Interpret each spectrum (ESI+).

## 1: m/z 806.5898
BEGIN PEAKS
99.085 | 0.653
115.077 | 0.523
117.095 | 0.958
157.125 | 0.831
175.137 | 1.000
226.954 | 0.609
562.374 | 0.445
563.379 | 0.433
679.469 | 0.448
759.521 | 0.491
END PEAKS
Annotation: No confident formula. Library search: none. Retention 12.2 min.

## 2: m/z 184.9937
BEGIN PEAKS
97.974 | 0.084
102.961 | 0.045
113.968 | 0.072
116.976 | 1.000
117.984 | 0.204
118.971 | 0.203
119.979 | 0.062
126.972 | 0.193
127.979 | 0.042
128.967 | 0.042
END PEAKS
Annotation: Likely inorganic or metal-containing ion. Retention 12.4 min.

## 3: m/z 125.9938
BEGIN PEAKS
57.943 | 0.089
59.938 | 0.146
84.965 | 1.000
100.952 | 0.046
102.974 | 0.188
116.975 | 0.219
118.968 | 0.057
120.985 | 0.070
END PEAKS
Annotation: Likely inorganic or metal-containing ion. Retention 12.4 min.

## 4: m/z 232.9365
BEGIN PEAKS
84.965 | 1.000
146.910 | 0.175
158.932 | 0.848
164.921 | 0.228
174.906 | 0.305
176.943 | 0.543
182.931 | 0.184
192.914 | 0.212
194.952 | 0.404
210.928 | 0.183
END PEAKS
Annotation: Likely inorganic or metal-containing ion. Retention 12.5 min.

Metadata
Source: Mus musculus
Acquired on: impact
Preparation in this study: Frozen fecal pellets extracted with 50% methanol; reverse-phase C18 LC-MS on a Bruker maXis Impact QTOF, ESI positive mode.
Method: LC-MS C18 positive ESI, maXis Impact
Latitude and longitude as deposited: 32.84 N, 117.26 W
Material: feces
Treatment: uninfected control
Infection phase: post
Time: day 90 post-infection
Extract: 50% methanol
Health: healthy
Tags: Chagas, fecal, Trypanosoma cruzi
Accession: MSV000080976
